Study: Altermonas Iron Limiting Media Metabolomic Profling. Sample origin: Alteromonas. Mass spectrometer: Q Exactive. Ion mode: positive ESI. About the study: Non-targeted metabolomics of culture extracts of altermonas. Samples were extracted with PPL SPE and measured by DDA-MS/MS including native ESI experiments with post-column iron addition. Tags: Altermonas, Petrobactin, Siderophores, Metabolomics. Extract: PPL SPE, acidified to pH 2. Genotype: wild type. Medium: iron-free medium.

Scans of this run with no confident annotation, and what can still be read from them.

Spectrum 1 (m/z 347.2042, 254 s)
major (>25%): 163.0727 [C6H7N6+]	239.1251
minor (<25%): 177.0883 [C7H9N6+]	207.0989	209.1146	315.1775
[M+H]+ of C13H26N6O5; best candidate, uncertain: COCNc1nc(N(COC)COC)nc(N(COC)COC)n1. Likely class: Triazines.
Candidates for C13H26N6O5 [M+H]+, with the chance of each: COCNc1nc(N(COC)COC)nc(N(COC)COC)n1, p=0.69; not listed, p=0.31

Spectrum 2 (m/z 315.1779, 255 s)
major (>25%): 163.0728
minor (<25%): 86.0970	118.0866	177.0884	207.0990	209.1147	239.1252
No confident formula. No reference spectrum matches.

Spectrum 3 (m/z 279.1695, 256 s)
major (>25%): 86.0971 [C5H12N+]	120.0811 [C8H10N+]
minor (<25%): 132.1022	149.0234	166.0865 [C9H12NO2+]	233.1648	279.1699 [precursor]
[M+H]+ of C15H22N2O3; a weak lead is H-Phe-Leu-OH, CC(C)CC(NC(=O)C(N)Cc1ccccc1)C(=O)O or something close to it. Likely class: Carboxylic acids and derivatives.

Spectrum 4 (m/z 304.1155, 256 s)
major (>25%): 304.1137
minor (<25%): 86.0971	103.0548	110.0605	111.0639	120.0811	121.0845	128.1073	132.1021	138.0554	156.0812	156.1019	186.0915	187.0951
Fragments with one fitting formula: 138.0554 C7H8NO2+, 132.1021 C6H14NO2+, 128.1073 C7H14NO+, 120.0811 C8H10N+, 110.0605 C6H8NO+, 103.0548 C8H7+, 86.0971 C5H12N+. Candidate ion formulas, none certain: C14H17F3NO3+ (87% of fragment height); C11H18N3O7+ (86% of fragment height). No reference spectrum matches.

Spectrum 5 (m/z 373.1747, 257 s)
major (>25%): 228.1021 [C14H14NO2+]	240.1384 [C16H18NO+]	327.1704 [C19H23N2O3+ (loss of CH2O2)]	373.1760 [precursor]
minor (<25%): 86.0971 [C5H12N+]	182.0965 [C13H12N+]	184.1124 [C13H14N+]	210.0918 [C14H12NO+]	212.1072 [C14H14NO+]	236.1156	256.0964 [C15H14NO3+]	283.1808 [C18H23N2O+ (loss of C2H2O4)]	286.1439 [C17H20NO3+ (loss of C3H5NO2)]	355.1656 [C20H23N2O4+ (loss of H2O)]
C20H25N2O5+; most likely C20H24N2O5 as [M+H]+. No structure assigned.

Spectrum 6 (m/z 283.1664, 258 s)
major (>25%): 138.0915 [C8H12NO+]	140.1071 [C8H14NO+]	156.1020 [C8H14NO2+]	184.0970 [C9H14NO3+ (loss of C5H9NO)]	283.1653 [precursor]
minor (<25%): 84.0450 [C4H6NO+]	86.0970	110.0968 [C7H12N+]	116.0709	118.0865 [C5H12NO2+]	166.0864 [C9H12NO2+]	166.1227 [C10H16NO+]	177.0884	237.1598 [C13H21N2O2+ (loss of CH2O2)]
Ion formula probably C14H23N2O4+. This scan alone may not settle the call.

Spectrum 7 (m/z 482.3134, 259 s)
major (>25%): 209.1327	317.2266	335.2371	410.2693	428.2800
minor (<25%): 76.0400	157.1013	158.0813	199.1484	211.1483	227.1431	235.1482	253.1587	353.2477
Precursor loses 3 H2O to 428.2800. Fragments with one fitting formula: 158.0813 C7H12NO3+, 157.1013 C12H13+, 76.0400 C2H6NO2+. Candidate ion formulas, none certain: C26H44NO7+ (100% of fragment height). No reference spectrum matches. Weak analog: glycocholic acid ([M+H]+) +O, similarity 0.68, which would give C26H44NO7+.

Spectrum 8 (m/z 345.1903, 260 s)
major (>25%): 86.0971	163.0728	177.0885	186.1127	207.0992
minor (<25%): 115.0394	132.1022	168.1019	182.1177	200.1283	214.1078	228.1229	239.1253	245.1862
Fragments with one fitting formula: 132.1022 C6H14NO2+, 115.0394 C5H7O3+, 86.0971 C5H12N+. No confident formula. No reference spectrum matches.
